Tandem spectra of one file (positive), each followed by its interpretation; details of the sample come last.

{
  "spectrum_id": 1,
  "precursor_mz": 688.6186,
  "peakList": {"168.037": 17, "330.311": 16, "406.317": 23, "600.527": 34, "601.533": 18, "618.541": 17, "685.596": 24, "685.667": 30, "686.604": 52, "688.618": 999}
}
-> Reads as inorganic or metal-containing ion. A better scan would help confirm this. (p = 0.78). RT = 460 s

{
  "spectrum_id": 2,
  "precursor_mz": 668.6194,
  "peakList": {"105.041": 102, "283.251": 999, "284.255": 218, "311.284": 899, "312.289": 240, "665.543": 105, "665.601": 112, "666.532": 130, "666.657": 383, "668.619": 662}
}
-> Ion formula probably C41H82NO5+. The call may need more than this one scan. RT = 468 s

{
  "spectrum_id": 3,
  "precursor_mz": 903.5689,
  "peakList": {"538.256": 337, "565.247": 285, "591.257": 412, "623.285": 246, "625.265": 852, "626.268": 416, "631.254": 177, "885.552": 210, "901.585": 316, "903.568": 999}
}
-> Ion formula probably C55H75N4O7+. The call may need more than this one scan. (p = 0.55). RT = 470 s.
Fragment ions: 903.568 precursor; 885.552 C55H73N4O6+ (loss of H2O); 625.265 C35H37N4O7+; 623.285 C36H39N4O6+; 565.247 C35H35NO6+•; 538.256 C29H36N3O7+

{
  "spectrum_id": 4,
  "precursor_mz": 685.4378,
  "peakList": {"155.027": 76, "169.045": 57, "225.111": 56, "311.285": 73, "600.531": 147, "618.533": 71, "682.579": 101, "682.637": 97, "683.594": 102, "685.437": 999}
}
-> Composition C42H63NaO4P+; not identified further. Another ion of the same compound would help confirm this. RT = 476 s

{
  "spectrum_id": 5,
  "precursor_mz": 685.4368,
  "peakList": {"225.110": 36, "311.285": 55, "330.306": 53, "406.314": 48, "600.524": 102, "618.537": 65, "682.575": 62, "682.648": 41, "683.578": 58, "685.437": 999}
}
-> Composition C42H63NaO4P+; not identified further. Another ion of the same compound would help confirm this. RT = 479 s

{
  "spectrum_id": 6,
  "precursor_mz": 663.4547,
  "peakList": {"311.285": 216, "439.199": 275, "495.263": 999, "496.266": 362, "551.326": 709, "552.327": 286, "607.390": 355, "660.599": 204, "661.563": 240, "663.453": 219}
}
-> Composition C42H64O4P+; not identified further. A better scan would help confirm this. RT = 480 s

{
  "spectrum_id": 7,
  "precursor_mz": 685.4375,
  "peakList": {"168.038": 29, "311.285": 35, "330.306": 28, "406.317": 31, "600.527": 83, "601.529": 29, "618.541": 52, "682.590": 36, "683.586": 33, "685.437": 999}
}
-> Composition C42H63NaO4P+; not identified further. Another ion of the same compound would help confirm this. RT = 481 s

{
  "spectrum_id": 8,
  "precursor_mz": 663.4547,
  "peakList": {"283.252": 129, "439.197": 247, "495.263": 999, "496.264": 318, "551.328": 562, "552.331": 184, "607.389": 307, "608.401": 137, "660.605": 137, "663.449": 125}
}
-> Composition C42H64O4P+; not identified further. A better scan would help confirm this. RT = 482 s

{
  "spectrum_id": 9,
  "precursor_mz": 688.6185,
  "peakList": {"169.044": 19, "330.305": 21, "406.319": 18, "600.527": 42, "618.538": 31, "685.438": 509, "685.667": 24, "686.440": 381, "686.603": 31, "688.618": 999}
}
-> Reads as inorganic or metal-containing ion. A better scan would help confirm this. (p = 0.77). RT = 483 s

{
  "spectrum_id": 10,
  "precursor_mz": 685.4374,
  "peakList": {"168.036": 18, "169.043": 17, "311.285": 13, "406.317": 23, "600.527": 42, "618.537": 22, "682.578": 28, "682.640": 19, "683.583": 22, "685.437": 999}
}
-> Ion formula probably C42H63NaO4P+. Another ion of the same compound would help confirm this. RT = 483 s

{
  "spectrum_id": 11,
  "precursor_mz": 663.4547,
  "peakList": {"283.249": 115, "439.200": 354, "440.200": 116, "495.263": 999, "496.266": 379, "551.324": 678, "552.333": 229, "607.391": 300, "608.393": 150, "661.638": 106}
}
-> Composition C42H64O4P+; not identified further. A better scan would help confirm this. RT = 484 s

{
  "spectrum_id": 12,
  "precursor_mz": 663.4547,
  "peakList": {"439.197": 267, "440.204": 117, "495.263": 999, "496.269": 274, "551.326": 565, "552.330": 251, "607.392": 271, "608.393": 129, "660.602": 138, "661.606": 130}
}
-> Composition C42H64O4P+; not identified further. A better scan would help confirm this. RT = 486 s

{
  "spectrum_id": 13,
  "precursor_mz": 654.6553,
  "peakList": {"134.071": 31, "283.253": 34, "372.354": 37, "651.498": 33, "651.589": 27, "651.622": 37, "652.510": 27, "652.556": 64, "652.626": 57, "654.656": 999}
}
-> Fragments with one fitting formula: 134.071 C7H8N3+. No confident formula. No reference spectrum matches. RT = 495 s

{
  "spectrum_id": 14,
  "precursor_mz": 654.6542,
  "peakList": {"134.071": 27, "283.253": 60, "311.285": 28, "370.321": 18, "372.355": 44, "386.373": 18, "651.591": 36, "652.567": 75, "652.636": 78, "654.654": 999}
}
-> Fragments with one fitting formula: 134.071 C7H8N3+. No confident formula. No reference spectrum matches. RT = 496 s

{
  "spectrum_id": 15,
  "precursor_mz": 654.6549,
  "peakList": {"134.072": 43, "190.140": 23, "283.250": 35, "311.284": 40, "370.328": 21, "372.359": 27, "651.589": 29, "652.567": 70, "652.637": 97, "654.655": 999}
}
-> No confident formula. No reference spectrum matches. RT = 498 s

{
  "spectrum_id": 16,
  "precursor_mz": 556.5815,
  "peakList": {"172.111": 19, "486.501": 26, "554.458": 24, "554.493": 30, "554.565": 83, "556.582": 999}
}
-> Ion formula probably C39H74N+. A better scan would help confirm this. RT = 499 s

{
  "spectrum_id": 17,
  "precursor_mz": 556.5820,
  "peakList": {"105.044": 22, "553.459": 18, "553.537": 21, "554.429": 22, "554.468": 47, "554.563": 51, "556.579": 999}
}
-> Ion formula probably C39H74N+. A better scan would help confirm this. RT = 501 s

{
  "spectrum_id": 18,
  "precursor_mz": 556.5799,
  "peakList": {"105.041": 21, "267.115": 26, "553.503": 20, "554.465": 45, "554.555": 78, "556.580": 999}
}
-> Ion formula probably C39H74N+. A better scan would help confirm this. RT = 503 s

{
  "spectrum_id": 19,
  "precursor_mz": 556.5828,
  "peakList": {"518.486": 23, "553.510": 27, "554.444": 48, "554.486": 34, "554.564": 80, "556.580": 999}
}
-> Ion formula probably C39H74N+. RT = 504 s

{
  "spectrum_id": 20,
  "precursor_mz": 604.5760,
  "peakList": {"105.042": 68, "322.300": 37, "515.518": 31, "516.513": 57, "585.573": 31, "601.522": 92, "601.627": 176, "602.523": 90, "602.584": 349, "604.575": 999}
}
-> Reads as inorganic or metal-containing ion. (p = 0.65). RT = 506 s

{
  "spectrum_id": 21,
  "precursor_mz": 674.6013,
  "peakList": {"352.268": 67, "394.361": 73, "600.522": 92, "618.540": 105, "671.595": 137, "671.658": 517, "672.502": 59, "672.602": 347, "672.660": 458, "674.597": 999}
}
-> Reads as inorganic or metal-containing ion. (p = 0.80). RT = 512 s

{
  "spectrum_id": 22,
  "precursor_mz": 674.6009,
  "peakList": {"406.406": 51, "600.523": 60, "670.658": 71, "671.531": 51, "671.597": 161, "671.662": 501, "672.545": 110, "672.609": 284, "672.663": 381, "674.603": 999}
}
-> Reads as inorganic or metal-containing ion. (p = 0.80). RT = 514 s

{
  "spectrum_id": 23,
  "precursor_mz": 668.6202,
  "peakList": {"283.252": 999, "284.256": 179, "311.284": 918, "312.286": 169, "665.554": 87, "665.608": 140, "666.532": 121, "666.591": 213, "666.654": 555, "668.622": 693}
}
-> Ion formula probably C41H82NO5+. The call may need more than this one scan. RT = 526 s

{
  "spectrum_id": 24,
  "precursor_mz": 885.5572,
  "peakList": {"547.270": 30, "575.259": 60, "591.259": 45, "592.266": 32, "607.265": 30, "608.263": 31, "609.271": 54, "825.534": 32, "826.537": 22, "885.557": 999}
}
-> Ion formula probably C55H73N4O6+. A better scan would help confirm this. (p = 0.73). RT = 538 s.
Fragment ions: 885.557 precursor; 826.537 C53H70N4O4+•; 825.534 C53H69N4O4+ (loss of C2H4O2); 609.271 C35H37N4O6+; 608.263 C35H36N4O6+•; 607.265 C36H37N3O6+•; 592.266 C35H36N4O5+•; 591.259 C35H35N4O5+; 547.270 C34H35N4O3+
Structure candidates for C55H72N4O6 [M+H]+, most likely first: C=CC1=C(C)C2=NC1=CC1=NC(=C(CC)C1=CO)C=c1[nH]c3c(c1C)C(=O)C(C(=O)OC)C=3C1=NC(=C2)C(C)C1CCC(=O)OCC=C(C)CCCC(C)CCCC(C)CCCC(C)C (0.27); C=CC1=C(C)C2=NC1=CC1=NC(=CC3=NC4=C(C5=NC(=C2)C(C)C5CCC(=O)OCC=C(C)CCCC(C)CCCC(C)CCCC(C)C)C(O)(C(=O)OC)C(=O)C4=C3C)C(CC)=C1C (0.05); something else (0.68)

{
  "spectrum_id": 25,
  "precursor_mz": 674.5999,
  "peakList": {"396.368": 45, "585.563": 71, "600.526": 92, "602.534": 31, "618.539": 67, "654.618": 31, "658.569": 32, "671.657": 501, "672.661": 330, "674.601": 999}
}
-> Reads as inorganic or metal-containing ion. (p = 0.65). RT = 540 s

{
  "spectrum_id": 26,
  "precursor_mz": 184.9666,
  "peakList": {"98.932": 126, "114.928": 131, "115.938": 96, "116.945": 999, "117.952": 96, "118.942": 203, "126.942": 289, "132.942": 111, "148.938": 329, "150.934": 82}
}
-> Reads as inorganic or metal-containing ion. (p = 0.80). RT = 581 s

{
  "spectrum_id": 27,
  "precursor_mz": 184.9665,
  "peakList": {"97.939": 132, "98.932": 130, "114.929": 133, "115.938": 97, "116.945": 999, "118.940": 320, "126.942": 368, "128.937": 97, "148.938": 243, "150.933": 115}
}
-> Reads as inorganic or metal-containing ion. (p = 0.80). RT = 583 s

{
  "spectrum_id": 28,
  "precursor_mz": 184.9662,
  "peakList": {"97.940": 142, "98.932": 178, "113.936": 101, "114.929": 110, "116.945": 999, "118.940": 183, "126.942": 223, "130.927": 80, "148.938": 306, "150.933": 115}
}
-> Reads as inorganic or metal-containing ion. (p = 0.80). RT = 584 s

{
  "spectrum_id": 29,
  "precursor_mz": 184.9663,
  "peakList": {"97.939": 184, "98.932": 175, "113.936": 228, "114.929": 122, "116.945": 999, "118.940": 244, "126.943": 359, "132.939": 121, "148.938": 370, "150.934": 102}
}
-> Reads as inorganic or metal-containing ion. (p = 0.80). RT = 585 s

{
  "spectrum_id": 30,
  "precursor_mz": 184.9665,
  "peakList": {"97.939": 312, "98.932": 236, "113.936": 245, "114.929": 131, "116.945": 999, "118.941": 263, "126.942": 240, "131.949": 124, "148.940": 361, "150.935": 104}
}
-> Reads as inorganic or metal-containing ion. (p = 0.80). RT = 594 s

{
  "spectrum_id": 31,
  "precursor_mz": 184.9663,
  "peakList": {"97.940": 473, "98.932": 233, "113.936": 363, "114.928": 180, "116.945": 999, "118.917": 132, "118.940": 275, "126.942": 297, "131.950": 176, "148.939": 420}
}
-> Reads as inorganic or metal-containing ion. (p = 0.80). RT = 595 s

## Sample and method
Organism or sample type: Moorena bouillonii
Acquired on: impact HD
Shrimp association: nonshrimp
Latitude and longitude as deposited: 13.44 N, 144.64 E
Extract: dichloromethane-methanol (2:1)
Setting: Guam
Material: cyanobacterial biomass
Data set: Moorena bouillonii extracts
